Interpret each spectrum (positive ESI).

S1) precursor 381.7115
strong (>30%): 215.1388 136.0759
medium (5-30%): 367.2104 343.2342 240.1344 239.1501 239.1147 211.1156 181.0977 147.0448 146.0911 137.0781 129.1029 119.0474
Low-mass fragments fit 136.0759 C8H10NO+, 129.1029 C6H13N2O+. Often a marker: 136.0759 (tyrosine immonium); isomers are possible. Eluted at 140 s.

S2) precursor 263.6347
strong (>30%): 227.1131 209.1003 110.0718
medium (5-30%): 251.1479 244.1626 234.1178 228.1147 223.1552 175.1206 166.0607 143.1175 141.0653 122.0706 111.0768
Not annotated. Eluted at 153 s.

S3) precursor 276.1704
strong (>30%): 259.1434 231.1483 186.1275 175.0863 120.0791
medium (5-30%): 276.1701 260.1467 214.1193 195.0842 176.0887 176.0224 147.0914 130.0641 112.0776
Losses from the precursor: NH3 to 259.1434, CH3NO to 231.1483. Low-mass fragments fit 147.0914 C9H11N2+. Eluted at 156 s.

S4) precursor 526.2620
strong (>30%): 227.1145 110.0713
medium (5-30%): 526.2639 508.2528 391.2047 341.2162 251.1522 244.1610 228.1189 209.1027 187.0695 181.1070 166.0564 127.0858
[M+H]+ of C22H35N7O8; a weak lead is CC(C)CC(NC(=O)CNC(=O)C(N)CCC(=O)O)C(=O)NC(Cc1cnc[nH]1)C(=O)NC(C)C(=O)O or something close to it. Likely class: Polypeptides. Eluted at 157 s.
Ranked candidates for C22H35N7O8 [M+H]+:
  CC(C)CC(NC(=O)CNC(=O)C(N)CCC(=O)O)C(=O)NC(Cc1cnc[nH]1)C(=O)NC(C)C(=O)O 0.24
  CCC(C)C(NC(=O)CNC(=O)C(N)CCC(=O)O)C(=O)NC(Cc1cnc[nH]1)C(=O)NC(C)C(=O)O (in silico) 0.03
  other 0.73

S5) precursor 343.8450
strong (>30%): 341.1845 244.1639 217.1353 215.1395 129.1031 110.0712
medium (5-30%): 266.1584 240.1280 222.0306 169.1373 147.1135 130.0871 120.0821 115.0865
Low-mass fragments fit 130.0871 C6H12NO2+, 129.1031 C6H13N2O+, 115.0865 C5H11N2O+. Eluted at 158 s.

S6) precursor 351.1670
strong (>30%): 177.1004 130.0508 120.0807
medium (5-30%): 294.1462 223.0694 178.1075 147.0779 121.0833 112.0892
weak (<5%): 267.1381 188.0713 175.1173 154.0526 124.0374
[M+H]+ of C16H22N4O5; a weak lead is Gly-Phe-Gln, NCC(=O)NC(Cc1ccccc1)C(=O)NC(CCC(N)=O)C(=O)O or something close to it. Eluted at 159 s.
Ranked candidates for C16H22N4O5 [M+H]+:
  Gly-Phe-Gln, NCC(=O)NC(Cc1ccccc1)C(=O)NC(CCC(N)=O)C(=O)O 0.66
  other 0.34

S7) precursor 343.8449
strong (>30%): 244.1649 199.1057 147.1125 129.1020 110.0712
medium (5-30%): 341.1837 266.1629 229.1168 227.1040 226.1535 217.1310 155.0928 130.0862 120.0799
Low-mass fragments fit 120.0799 C8H10N+. Often a marker: 120.0799 (phenylalanine immonium); isomers are possible. Eluted at 162 s.

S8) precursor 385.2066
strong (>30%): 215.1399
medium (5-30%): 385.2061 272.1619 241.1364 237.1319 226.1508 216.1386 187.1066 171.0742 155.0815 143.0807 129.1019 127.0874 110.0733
Ion formula probably C17H29N4O6+. A better scan would help confirm this. Eluted at 165 s.

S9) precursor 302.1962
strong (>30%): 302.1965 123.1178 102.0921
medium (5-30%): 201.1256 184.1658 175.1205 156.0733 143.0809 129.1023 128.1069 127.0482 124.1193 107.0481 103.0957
Ion formula probably C15H28NO5+. Eluted at 166 s.
Ranked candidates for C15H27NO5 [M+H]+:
  CCON1C(C)(C)CC(OC(=O)CCC(=O)O)CC1(C)C 0.15
  CC1(C)CC(OC(=O)CCC(=O)O)CC(C)(C)N1CCO 0.11
  other 0.74

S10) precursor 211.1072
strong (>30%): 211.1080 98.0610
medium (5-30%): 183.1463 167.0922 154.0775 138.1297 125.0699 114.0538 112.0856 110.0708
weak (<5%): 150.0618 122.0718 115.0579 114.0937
Ion formula probably C10H15N2O3+. A better scan would help confirm this. Eluted at 167 s.

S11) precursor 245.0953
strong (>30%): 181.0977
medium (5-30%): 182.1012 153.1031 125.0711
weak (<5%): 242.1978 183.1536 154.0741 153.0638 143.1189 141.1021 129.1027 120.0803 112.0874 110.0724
Peaks explained: 181.0977 C9H13N2O2+, 125.0711 C6H9N2O+. [M+H]+ of C10H16N2O3S; a weak lead is Cyclo(L-Pro-OMet), C[S+]([O-])CCC1NC(=O)C2CCCN2C1=O or something close to it. Likely class: Carboxylic acids and derivatives. Eluted at 168 s.
Ranked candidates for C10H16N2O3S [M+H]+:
  Cyclo(L-Pro-OMet), C[S+]([O-])CCC1NC(=O)C2CCCN2C1=O 0.61
  other 0.39

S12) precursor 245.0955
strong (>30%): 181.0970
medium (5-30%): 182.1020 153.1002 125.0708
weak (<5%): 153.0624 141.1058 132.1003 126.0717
[M+H]+ of C10H16N2O3S; a weak lead is Cyclo(L-Pro-OMet), C[S+]([O-])CCC1NC(=O)C2CCCN2C1=O or something close to it. Likely class: Carboxylic acids and derivatives. Eluted at 169 s.
Ranked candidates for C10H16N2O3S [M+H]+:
  Cyclo(L-Pro-OMet), C[S+]([O-])CCC1NC(=O)C2CCCN2C1=O 0.63
  other 0.37

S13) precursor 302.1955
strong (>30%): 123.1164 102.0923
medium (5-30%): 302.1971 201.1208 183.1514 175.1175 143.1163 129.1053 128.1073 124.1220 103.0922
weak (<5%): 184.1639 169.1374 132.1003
Ion formula probably C15H28NO5+. A better scan would help confirm this. Eluted at 171 s.
Ranked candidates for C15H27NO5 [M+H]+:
  CCON1C(C)(C)CC(OC(=O)CCC(=O)O)CC1(C)C 0.11
  CC1(C)CC(OC(=O)CCC(=O)O)CC(C)(C)N1CCO 0.11
  CC(O)N1C(C)(C)CC(OC(=O)CCC(=O)O)CC1(C)C 0.03
  other 0.75

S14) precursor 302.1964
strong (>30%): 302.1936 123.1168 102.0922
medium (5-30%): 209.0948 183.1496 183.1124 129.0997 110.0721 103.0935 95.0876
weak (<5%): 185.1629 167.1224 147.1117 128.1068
Ion formula probably C15H28NO5+. A better scan would help confirm this. Eluted at 172 s.
Ranked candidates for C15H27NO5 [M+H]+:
  CCON1C(C)(C)CC(OC(=O)CCC(=O)O)CC1(C)C 0.11
  CC1(C)CC(OC(=O)CCC(=O)O)CC(C)(C)N1CCO 0.11
  CC(O)N1C(C)(C)CC(OC(=O)CCC(=O)O)CC1(C)C 0.03
  other 0.75

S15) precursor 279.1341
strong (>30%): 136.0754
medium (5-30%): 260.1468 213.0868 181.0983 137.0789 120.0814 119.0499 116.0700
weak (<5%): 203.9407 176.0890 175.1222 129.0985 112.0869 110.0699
[M+H]+ of C14H18N2O4; a weak lead is tyrosyl-proline, NC(Cc1ccc(O)cc1)C(=O)N1CCCC1C(=O)O or something close to it. Likely class: Carboxylic acids and derivatives. Eluted at 173 s.
Ranked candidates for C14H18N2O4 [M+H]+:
  tyrosyl-proline, NC(Cc1ccc(O)cc1)C(=O)N1CCCC1C(=O)O 0.50
  other 0.50

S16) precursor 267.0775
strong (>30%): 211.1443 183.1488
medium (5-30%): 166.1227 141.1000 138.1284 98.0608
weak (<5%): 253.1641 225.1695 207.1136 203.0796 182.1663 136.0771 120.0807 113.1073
Composition C10H16N2NaO3S+; not identified further. Another ion of the same compound would help confirm this. Some main peaks are unassigned, so the spectrum may be mixed. Eluted at 181 s.

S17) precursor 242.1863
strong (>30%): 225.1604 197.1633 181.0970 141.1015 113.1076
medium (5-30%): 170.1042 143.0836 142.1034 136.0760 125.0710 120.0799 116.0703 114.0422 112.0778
Fragments: 225.1604 C12H21N2O2+, 141.1015 C7H13N2O+, 113.1076 C6H13N2+. Ion C12H24N3O2+, likely [M+H]+ of C12H23N3O2; structure open. Eluted at 185 s.
Ranked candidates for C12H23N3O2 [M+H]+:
  3-(4-aminobutyl)-6-(2-methylpropyl)piperazine-2,5-dione, CC(C)CC1NC(=O)C(CCCCN)NC1=O 0.23
  3-(4-aminobutyl)-6-[(2S)-butan-2-yl]piperazine-2,5-dione, CCC(C)C1NC(=O)C(CCCCN)NC1=O (in silico) 0.06
  other 0.71

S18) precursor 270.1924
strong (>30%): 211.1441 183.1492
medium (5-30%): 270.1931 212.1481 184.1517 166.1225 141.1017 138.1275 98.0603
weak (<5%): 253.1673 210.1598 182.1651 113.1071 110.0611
[M+H]+ of C12H23N5O2; a weak lead is cyclo(L-Leu-Arg), CC(C)CC1NC(=O)C(CCCNC(=N)N)NC1=O or something close to it. Likely class: Carboxylic acids and derivatives. Eluted at 190 s.
Ranked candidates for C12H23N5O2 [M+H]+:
  cyclo(L-Leu-Arg), CC(C)CC1NC(=O)C(CCCNC(=N)N)NC1=O 0.36
  CCC(C)C1NC(=O)C(CCCNC(=N)N)NC1=O (in silico) 0.08
  other 0.56

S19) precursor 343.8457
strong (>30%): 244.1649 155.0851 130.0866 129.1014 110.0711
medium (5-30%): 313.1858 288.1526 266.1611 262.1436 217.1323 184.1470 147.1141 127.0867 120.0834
Low-mass fragments fit 130.0866 C6H12NO2+, 110.0711 C5H8N3+. Often a marker: 110.0711 (histidine immonium); isomers are possible. Eluted at 195 s.

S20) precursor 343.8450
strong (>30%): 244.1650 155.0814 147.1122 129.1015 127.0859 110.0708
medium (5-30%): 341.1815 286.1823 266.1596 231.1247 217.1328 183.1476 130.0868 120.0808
Low-mass fragments fit 130.0868 C6H12NO2+, 120.0808 C8H10N+, 110.0708 C5H8N3+. Often a marker: 120.0808 (phenylalanine immonium), 110.0708 (histidine immonium); isomers are possible. Eluted at 197 s.

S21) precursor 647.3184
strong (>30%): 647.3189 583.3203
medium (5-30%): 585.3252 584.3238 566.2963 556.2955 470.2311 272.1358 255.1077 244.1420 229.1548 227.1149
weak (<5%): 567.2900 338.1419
Ion formula probably C26H47N8O9S+. Eluted at 200 s.

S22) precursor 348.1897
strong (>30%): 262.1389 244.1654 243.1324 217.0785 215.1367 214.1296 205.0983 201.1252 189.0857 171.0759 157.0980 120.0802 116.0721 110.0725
Low-mass fragments fit 171.0759 C7H11N2O3+, 120.0802 C8H10N+. Often a marker: 120.0802 (phenylalanine immonium); isomers are possible. Eluted at 201 s.

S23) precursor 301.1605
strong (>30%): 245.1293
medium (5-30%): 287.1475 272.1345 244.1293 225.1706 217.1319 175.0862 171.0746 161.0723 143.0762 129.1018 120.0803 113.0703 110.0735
Unknown. Eluted at 202 s.

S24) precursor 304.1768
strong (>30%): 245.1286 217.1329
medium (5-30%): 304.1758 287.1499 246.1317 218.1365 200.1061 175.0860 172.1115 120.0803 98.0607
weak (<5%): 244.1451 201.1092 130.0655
Main product ions: 245.1286 C14H17N2O2+, 217.1329 C13H17N2O+, 200.1061 C13H14NO+, 175.0860 C10H11N2O+, 120.0803 C8H10N+, 98.0607 C5H8NO+. Likely N=C(N)NCCCC1NC(=O)C(Cc2ccccc2)NC1=O or a close isomer (C15H21N5O2, [M+H]+). Likely class: Carboxylic acids and derivatives. Eluted at 203 s.
Ranked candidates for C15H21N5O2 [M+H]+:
  N=C(N)NCCCC1NC(=O)C(Cc2ccccc2)NC1=O 0.74
  other 0.26

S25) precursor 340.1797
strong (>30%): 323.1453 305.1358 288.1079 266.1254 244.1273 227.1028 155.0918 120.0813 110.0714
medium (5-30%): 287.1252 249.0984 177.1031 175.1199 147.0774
Low-mass fragments fit 120.0813 C8H10N+. Often a marker: 120.0813 (phenylalanine immonium); isomers are possible. Eluted at 205 s.

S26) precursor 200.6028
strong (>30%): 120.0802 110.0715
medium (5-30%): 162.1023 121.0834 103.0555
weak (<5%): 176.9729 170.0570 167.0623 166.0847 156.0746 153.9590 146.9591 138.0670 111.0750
Unknown. Eluted at 205 s.

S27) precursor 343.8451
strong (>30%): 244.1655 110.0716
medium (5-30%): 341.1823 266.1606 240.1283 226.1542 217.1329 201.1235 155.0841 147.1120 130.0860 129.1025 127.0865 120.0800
Low-mass fragments fit 129.1025 C6H13N2O+, 120.0800 C8H10N+. Often a marker: 120.0800 (phenylalanine immonium); isomers are possible. Eluted at 206 s.

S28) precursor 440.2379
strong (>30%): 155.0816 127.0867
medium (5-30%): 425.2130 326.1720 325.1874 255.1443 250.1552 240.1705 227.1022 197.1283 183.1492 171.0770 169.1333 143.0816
Candidate ion formulas, none certain: C21H34N3O7+ (92% of fragment height). Low-mass fragments fit 143.0816 C6H11N2O2+. Eluted at 213 s.

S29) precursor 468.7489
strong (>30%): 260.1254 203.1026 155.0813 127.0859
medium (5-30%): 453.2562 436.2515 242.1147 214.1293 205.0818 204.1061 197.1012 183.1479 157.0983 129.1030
Low-mass fragments fit 129.1030 C6H13N2O+. Eluted at 213 s.

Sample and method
Source: Staphylococcus aureus
Instrument: maXis
Extract: methanol-water (4:1)
Material: culture XAD16 extract
Strain: JE2
Setting: anaerobic
Method: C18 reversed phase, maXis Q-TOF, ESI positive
Medium: BHI with XAD16
Treatment: monoculture
Project: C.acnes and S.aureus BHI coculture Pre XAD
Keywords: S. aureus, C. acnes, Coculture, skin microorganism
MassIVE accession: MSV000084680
